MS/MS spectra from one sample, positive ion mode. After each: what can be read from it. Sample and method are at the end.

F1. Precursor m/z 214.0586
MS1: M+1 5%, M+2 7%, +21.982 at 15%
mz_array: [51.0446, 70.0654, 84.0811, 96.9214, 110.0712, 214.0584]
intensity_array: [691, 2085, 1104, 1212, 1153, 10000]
ion: [null, "C4H8N+", "C5H10N+", null, "C5H8N3+", "C6H13KN3O3+ precursor"]
Annotation?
Likely Citrulline, NC(=O)NCCCC(N)C(=O)O (C6H13N3O3, [M+K]+). Class: Carboxylic acids and derivatives. This ion alone may not settle the call. Confidence 0.89. RT = 0.5 min CE 40.

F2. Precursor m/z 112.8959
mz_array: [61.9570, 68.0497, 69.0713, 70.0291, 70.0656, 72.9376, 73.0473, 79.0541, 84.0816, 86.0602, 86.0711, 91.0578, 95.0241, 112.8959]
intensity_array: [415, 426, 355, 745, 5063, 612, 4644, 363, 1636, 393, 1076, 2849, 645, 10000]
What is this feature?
Not annotated. RT = 0.5 min CE 40.

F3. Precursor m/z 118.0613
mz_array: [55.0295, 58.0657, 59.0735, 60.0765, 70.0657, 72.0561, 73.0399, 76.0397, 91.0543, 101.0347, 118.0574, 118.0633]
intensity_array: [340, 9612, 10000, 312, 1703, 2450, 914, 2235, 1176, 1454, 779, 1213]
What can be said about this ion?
Likely formula C3H7N3O2 ([M+H]+, ion C3H8N3O2+). The spectrum may be mixed. RT = 0.5 min CE 40.

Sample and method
Organism or sample type: Homo sapiens
MS platform: Thermo Orbitrap Exploris 120
Run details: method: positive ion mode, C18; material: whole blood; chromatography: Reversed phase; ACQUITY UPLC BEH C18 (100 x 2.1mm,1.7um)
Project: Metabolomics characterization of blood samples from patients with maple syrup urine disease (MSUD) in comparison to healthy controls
